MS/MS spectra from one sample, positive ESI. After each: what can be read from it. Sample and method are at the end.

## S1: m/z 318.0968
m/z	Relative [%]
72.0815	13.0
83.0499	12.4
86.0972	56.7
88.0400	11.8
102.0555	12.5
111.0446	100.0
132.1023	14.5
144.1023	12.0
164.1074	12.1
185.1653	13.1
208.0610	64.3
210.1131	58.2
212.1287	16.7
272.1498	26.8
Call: Formula candidates: C16H16NO6+ 0.83. The first would be C16H15NO6 as [M+H]+. Assuming C16H16NO6+: assigned ions: 208.0610 C10H10NO4+, 111.0446 C6H7O2+, 102.0555 C4H8NO2+, 88.0400 C3H6NO2+, 83.0499 C5H7O+, 72.0815 C4H10N+. Eluted at 5.8 min.

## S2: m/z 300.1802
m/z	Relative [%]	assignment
59.0738	25.6
70.0659	28.0	C4H8N+
72.0816	15.8	C4H10N+
86.0972	21.0	C5H12N+
97.0291	19.2	C5H5O2+
104.1077	29.3	C5H14NO+ loss of C10H12O4
157.0977	19.8
210.1129	21.8	C11H16NO3+ loss of C4H10O2
212.1285	67.3	C11H18NO3+ loss of C4H8O2
252.1240	24.6	C13H18NO4+ loss of C2H8O
265.1189	24.2
282.1336	68.1
283.1310	18.3
300.1817	100.0	precursor
Call: Ion formula probably C15H26NO5+. Eluted at 5.7 min.

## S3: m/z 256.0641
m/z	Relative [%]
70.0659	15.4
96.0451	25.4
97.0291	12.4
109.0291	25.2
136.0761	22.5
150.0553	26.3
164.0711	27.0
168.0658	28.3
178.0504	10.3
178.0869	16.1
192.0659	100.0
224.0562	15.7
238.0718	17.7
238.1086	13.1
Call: Fragments with one fitting formula: 136.0761 C8H10NO+, 109.0291 C6H5O2+, 97.0291 C5H5O2+, 96.0451 C5H6NO+, 70.0659 C4H8N+. Formula candidates: C11H14NO4S+ 0.46. Eluted at 5.7 min.

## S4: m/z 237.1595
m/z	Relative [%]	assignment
55.0551	15.4	C4H7+ loss of C9H14N2O2
70.0660	10.6	C4H8N+ loss of C9H13NO2
101.0604	38.6	C5H9O2+ loss of C8H12N2
109.0291	11.7	C6H5O2+ loss of C7H16N2
137.1079	42.7	C8H13N2+ loss of C5H8O2
163.0397	18.0
164.0711	17.0	C9H10NO2+ loss of C4H11N
178.0866	15.0	C10H12NO2+ loss of C3H9N
192.0662	39.9
192.1021	21.3	C11H14NO2+ loss of C2H7N
219.1135	23.5
220.0970	20.0
220.1330	9.4
237.1607	100.0	precursor
Call: Ion formula probably C13H21N2O2+. Eluted at 5.7 min.

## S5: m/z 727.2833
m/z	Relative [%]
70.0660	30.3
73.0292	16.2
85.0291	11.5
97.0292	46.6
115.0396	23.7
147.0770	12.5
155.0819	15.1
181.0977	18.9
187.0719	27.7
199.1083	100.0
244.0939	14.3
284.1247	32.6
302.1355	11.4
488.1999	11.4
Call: Fragments with one fitting formula: 155.0819 C7H11N2O2+, 147.0770 C5H11N2O3+, 115.0396 C5H7O3+, 97.0292 C5H5O2+, 85.0291 C4H5O2+, 73.0292 C3H5O2+, 70.0660 C4H8N+. Eluted at 5.7 min.

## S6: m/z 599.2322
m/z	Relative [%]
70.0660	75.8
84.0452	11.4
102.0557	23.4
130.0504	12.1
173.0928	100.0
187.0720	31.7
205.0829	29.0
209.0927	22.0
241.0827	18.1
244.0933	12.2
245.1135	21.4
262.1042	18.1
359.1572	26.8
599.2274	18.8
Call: Fragments with one fitting formula: 173.0928 C7H13N2O3+, 130.0504 C5H8NO3+, 102.0557 C4H8NO2+, 84.0452 C4H6NO+, 70.0660 C4H8N+. Eluted at 5.7 min.

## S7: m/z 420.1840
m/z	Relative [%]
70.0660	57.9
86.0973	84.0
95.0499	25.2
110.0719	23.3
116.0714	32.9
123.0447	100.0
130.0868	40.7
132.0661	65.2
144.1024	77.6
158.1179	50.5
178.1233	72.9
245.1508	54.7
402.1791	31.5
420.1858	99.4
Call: Fragments with one fitting formula: 158.1179 C8H16NO2+, 144.1024 C7H14NO2+, 132.0661 C5H10NO3+, 130.0868 C6H12NO2+, 123.0447 C7H7O2+, 116.0714 C5H10NO2+, 110.0719 C5H8N3+, 95.0499 C6H7O+, 86.0973 C5H12N+, 70.0660 C4H8N+. Eluted at 5.7 min.

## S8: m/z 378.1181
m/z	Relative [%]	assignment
70.0659	5.1	C4H8N+
86.0971	3.8	C5H12N+
144.1024	6.7	C7H14NO2+
166.0515	5.2	C8H8NO3+
178.0866	4.2	C10H12NO2+
246.0983	5.5	C10H16NO6+ loss of C8H4O2
288.0870	3.1	C15H14NO5+ loss of C3H6O3
294.1538	4.5
317.0904	7.9	C16H15NO6+•
332.1506	24.8
335.1006	14.4	C16H17NO7+•
360.1084	58.2	C18H18NO7+ loss of H2O
361.1079	3.2
378.1183	100.0	precursor
Call: Ion formula probably C18H20NO8+. Eluted at 5.7 min.

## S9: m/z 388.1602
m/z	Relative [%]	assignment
70.0660	32.4	C4H8N+
72.0816	15.6	C4H10N+
84.0817	9.2	C5H10N+
86.0971	20.6	C5H12N+
110.0715	12.1
238.0713	8.8	C11H12NO5+ loss of C6H14O4
280.1181	11.8
282.0972	11.1
298.1283	9.1
334.1287	17.7
340.1596	15.7
352.1402	19.3	C17H22NO7+ loss of 2 H2O
370.1506	100.0	C17H24NO8+ loss of H2O
388.1619	81.4	precursor
Call: Ion formula probably C17H26NO9+. Eluted at 5.8 min.

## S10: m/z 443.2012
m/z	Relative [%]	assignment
70.0660	27.5	C4H8N+
73.0292	13.1	C3H5O2+
110.0715	14.5
136.0762	31.2	C8H10NO+
142.0868	15.3	C7H12NO2+
265.1262	13.7
281.1497	14.6
283.1306	13.0	C13H19N2O5+ loss of C7H12O4
293.1218	26.6
311.1304	34.1
359.1609	100.0	C19H23N2O5+ loss of CH8O4
389.1730	14.7	C20H25N2O6+ loss of 3 H2O
407.1865	23.5
443.2007	44.2	precursor
Call: Ion formula probably C20H31N2O9+. A better scan would help confirm this. Eluted at 5.7 min.

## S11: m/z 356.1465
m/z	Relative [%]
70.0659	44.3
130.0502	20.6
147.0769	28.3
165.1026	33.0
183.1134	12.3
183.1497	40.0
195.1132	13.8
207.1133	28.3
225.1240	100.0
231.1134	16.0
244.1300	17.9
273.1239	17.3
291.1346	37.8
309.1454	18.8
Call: Fragments with one fitting formula: 165.1026 C9H13N2O+, 147.0769 C5H11N2O3+, 130.0502 C5H8NO3+, 70.0659 C4H8N+. Eluted at 5.7 min.

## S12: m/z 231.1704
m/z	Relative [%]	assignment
70.0659	50.5	C4H8N+ loss of C7H15NO3
84.0815	53.7	C5H10N+ loss of C6H13NO3
86.0972	100.0	C5H12N+ loss of C6H11NO3
126.0918	41.0	C7H12NO+ loss of C4H11NO2
129.1026	72.2	C6H13N2O+ loss of C5H10O2
130.0867	39.0	C6H12NO2+ loss of C5H11NO
147.1133	47.3	C6H15N2O2+ loss of C5H8O
168.0662	57.6
169.0081	34.1
176.0925	26.9
183.0661	27.6
213.0755	34.0
214.1440	23.5	C11H20NO3+ loss of NH3
231.1709	42.6	precursor
Call: Ion formula probably C11H23N2O3+. Eluted at 5.7 min.

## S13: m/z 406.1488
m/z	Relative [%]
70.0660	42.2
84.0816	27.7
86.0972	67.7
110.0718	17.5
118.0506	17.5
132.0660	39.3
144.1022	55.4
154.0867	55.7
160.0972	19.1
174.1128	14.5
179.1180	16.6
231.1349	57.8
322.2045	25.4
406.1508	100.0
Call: Fragments with one fitting formula: 160.0972 C7H14NO3+, 154.0867 C8H12NO2+, 144.1022 C7H14NO2+, 132.0660 C5H10NO3+, 118.0506 C4H8NO3+, 110.0718 C5H8N3+, 86.0972 C5H12N+, 84.0816 C5H10N+, 70.0660 C4H8N+. Eluted at 5.7 min.

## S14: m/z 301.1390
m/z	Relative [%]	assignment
70.0659	41.5	C4H8N+
97.0291	40.4	C5H5O2+
116.0712	25.1	C5H10NO2+ loss of C8H11NO4
136.0623	19.7
157.0976	63.5	C7H13N2O2+ loss of C6H8O4
205.0980	24.5	C11H13N2O2+ loss of C2H8O4
213.1324	28.8
223.1087	34.9	C11H15N2O3+ loss of C2H6O3
241.1190	46.1	C11H17N2O4+ loss of C2H4O2
255.1347	21.1	C12H19N2O4+ loss of CH2O2
256.0819	52.3	C11H14NO6+ loss of C2H7N
265.1189	71.1	C13H17N2O4+ loss of 2 H2O
283.1313	52.8
301.1417	100.0	precursor
Call: Ion formula probably C13H21N2O6+. Eluted at 5.7 min.

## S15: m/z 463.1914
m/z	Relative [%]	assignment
57.0344	11.6	C3H5O+
70.0660	16.0	C4H8N+
72.0815	8.3	C4H10N+
73.0292	32.7	C3H5O2+
85.0293	10.3	C4H5O2+
86.0972	12.6	C5H12N+
97.0292	27.0	C5H5O2+
115.0396	16.5	C5H7O3+
151.0868	8.5	C8H11N2O+
181.0977	15.9	C9H13N2O2+
191.0820	8.8	C10H11N2O2+
199.1083	100.0	C9H15N2O3+
301.1438	9.3	C18H21O4+ loss of CH10N2O7
331.1531	10.4
Call: Ion formula probably C19H31N2O11+. Eluted at 5.7 min.

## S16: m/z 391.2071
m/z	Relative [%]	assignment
70.0660	85.2	C4H8N+
72.0816	29.5	C4H10N+
84.0817	13.4	C5H10N+
86.0972	100.0	C5H12N+
87.1004	24.5
102.0556	13.8	C4H8NO2+
110.0720	36.3
116.0709	12.9	C5H10NO2+
132.0663	14.8	C5H10NO3+
144.1024	18.8	C7H14NO2+
201.1242	15.1	C9H17N2O3+ loss of C8H14O5
215.1399	25.7	C10H19N2O3+ loss of C7H12O5
216.1428	35.5
260.0964	15.6
Call: Ion formula probably C17H31N2O8+. Eluted at 5.7 min.

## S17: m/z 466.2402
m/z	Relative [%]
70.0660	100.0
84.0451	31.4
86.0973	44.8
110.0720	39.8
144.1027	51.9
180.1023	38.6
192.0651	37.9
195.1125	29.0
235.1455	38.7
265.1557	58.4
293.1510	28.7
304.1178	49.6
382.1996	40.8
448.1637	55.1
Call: Fragments with one fitting formula: 144.1027 C7H14NO2+, 110.0720 C5H8N3+, 86.0973 C5H12N+, 84.0451 C4H6NO+, 70.0660 C4H8N+. Eluted at 5.7 min.

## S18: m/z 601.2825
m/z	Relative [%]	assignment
70.0660	100.0	C4H8N+
72.0817	15.7	C4H10N+
110.0716	13.7	C5H8N3+
127.0867	25.0	C6H11N2O+
155.0818	60.7	C7H11N2O2+
226.1191	41.0	C10H16N3O3+
227.1027	34.9
256.1289	12.3	C9H16N6O3+•
259.0927	20.2
262.1031	16.3	C7H14N6O5+•
284.1259	40.8	C12H18N3O5+
359.1566	38.9
374.1567	54.0	C15H24N3O8+
431.1801	31.5	C17H27N4O9+ loss of C8H14N2O2
Call: Ion formula probably C25H41N6O11+. Eluted at 5.7 min.
Structure candidates for C25H40N6O11 [M+H]+, most likely first: 6% CCC(C)C(N)C(=O)NC(CCC(=O)O)C(=O)N1CCCC1C(=O)NC(CC(=O)O)C(=O)NC(C)C(=O)NCC(=O)O; 5% CCC(C)C(NC(=O)C(C)NC(=O)C(CCC(=O)O)NC(=O)CNC(=O)C1CCCN1)C(=O)NC(CC(=O)O)C(=O)O (in silico); 89% not listed

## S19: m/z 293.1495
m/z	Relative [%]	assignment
70.0659	9.9	C4H8N+
91.0549	8.8	C7H7+
92.0583	9.2
97.0291	31.3	C5H5O2+ loss of C10H16N2O2
98.0323	12.9
112.0399	8.6	C5H6NO2+ loss of C10H15NO2
143.0582	21.4
144.0616	13.8
163.0871	29.7	C9H11N2O+ loss of C6H10O3
199.0950	16.1
245.1010	19.5
247.1164	45.9
275.1045	20.6
293.1523	100.0	precursor
Call: Ion formula probably C15H21N2O4+. Another ion of the same compound would help confirm this. Eluted at 5.7 min.

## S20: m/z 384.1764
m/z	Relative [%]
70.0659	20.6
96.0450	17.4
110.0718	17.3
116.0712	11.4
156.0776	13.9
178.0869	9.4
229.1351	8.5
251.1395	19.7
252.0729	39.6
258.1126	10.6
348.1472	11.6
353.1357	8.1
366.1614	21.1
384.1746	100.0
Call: Precursor loses CH5N to 353.1357. Fragments with one fitting formula: 156.0776 C6H10N3O2+, 116.0712 C5H10NO2+, 110.0718 C5H8N3+, 96.0450 C5H6NO+, 70.0659 C4H8N+. Eluted at 5.8 min.

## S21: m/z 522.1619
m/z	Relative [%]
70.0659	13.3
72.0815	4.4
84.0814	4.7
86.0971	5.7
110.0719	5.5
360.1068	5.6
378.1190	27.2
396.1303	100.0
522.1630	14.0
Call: Fragments with one fitting formula: 110.0719 C5H8N3+, 86.0971 C5H12N+, 70.0659 C4H8N+. Eluted at 5.7 min.

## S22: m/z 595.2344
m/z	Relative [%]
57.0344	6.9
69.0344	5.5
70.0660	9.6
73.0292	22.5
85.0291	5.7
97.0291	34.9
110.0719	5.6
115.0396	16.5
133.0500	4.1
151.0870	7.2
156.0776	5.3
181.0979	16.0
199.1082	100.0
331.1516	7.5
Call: Formula candidates: C24H39N2O15+ 0.53. Assuming C24H39N2O15+: peaks explained: 331.1516 C14H23N2O7+, 199.1082 C9H15N2O3+, 181.0979 C9H13N2O2+, 151.0870 C8H11N2O+, 133.0500 C5H9O4+, 115.0396 C5H7O3+, 97.0291 C5H5O2+, 85.0291 C4H5O2+, 73.0292 C3H5O2+, 70.0660 C4H8N+, 69.0344 C4H5O+, 57.0344 C3H5O+. Eluted at 5.7 min.

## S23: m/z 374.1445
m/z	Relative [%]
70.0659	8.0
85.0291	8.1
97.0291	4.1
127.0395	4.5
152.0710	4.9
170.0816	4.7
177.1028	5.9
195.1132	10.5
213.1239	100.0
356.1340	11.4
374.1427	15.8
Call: Fragments with one fitting formula: 85.0291 C4H5O2+, 70.0659 C4H8N+. Formula candidates: C13H26N3NaO6P+ 0.14. Eluted at 5.7 min.

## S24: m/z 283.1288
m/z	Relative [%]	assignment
60.0452	9.0	C2H6NO+
86.0607	5.3	C4H8NO+ loss of C9H11NO4
88.0764	11.0	C4H10NO+ loss of C9H9NO4
96.0450	65.0	C5H6NO+ loss of C8H13NO4
98.0607	13.3	C5H8NO+ loss of C8H11NO4
106.0505	15.1	C3H8NO3+ loss of C10H11NO2
126.0554	6.8	C6H8NO2+ loss of C7H11NO3
130.0867	7.3	C6H12NO2+ loss of C7H7NO3
137.0601	10.3	C8H9O2+ loss of C5H10N2O3
141.0914	6.8	C8H13O2+ loss of C5H6N2O3
196.0975	4.9	C10H14NO3+ loss of C3H5NO2
206.1181	10.4	C12H16NO2+ loss of CH3NO3
266.1391	10.4
283.1299	100.0	precursor
Call: Likely formula C13H18N2O5 ([M+H]+, ion C13H19N2O5+). Eluted at 5.7 min.

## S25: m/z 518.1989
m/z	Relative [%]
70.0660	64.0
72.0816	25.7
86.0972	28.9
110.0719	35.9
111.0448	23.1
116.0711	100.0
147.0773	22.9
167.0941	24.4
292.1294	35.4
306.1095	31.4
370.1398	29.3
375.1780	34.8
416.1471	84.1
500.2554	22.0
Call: Fragments with one fitting formula: 147.0773 C5H11N2O3+, 116.0711 C5H10NO2+, 111.0448 C6H7O2+, 110.0719 C5H8N3+, 86.0972 C5H12N+, 72.0816 C4H10N+, 70.0660 C4H8N+. Eluted at 5.7 min.

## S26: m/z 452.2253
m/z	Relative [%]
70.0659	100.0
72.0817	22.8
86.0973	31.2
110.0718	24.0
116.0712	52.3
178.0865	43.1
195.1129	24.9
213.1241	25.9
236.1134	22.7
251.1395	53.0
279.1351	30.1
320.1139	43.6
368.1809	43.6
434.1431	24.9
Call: Fragments with one fitting formula: 116.0712 C5H10NO2+, 110.0718 C5H8N3+, 86.0973 C5H12N+, 72.0817 C4H10N+, 70.0659 C4H8N+. Eluted at 5.7 min.

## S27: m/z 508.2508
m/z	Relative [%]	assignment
70.0660	11.0	C4H8N+
86.0972	13.9	C5H12N+
185.1654	14.2	C10H21N2O+
196.1339	11.7	C11H18NO2+
198.1130	12.9	C10H16NO3+
216.1235	17.8	C10H18NO4+
230.1397	28.9	C11H20NO4+
263.1760	100.0	C15H23N2O2+
291.1713	38.3
293.1871	31.6	C16H25N2O3+
311.1253	11.9
311.1977	33.4	C16H27N2O4+ loss of C5H11NO7
424.2104	35.3	C20H30N3O7+ loss of CH8O4
454.2201	14.3	C21H32N3O8+ loss of 3 H2O
Call: Likely formula C21H37N3O11 ([M+H]+, ion C21H38N3O11+). Eluted at 5.7 min.

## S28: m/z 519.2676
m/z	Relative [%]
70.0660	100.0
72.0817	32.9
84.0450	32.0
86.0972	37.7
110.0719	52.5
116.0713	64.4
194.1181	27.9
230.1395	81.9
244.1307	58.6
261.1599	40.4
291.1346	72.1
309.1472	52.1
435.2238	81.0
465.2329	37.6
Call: Fragments with one fitting formula: 116.0713 C5H10NO2+, 110.0719 C5H8N3+, 86.0972 C5H12N+, 84.0450 C4H6NO+, 72.0817 C4H10N+, 70.0660 C4H8N+. Eluted at 5.7 min.

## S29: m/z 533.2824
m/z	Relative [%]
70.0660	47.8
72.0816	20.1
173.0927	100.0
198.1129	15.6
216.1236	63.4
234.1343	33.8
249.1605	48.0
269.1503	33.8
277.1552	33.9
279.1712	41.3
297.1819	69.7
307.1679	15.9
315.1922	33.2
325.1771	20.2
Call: Fragments with one fitting formula: 173.0927 C7H13N2O3+, 72.0816 C4H10N+, 70.0660 C4H8N+. Eluted at 5.8 min.

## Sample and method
Source given for the study: cereal vinegar sediment (food)
Mass spectrometer: Q Exactive HF-X
Preparation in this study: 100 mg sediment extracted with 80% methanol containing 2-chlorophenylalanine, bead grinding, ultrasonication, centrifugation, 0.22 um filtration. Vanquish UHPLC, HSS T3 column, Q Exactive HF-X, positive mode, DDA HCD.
This injection: extract: 80% methanol; material: cereal vinegar sediment; method: positive mode, HSS T3, Q Exactive HF-X
Project: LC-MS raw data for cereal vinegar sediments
Keywords: cereal vinegar sediment, LC-MS
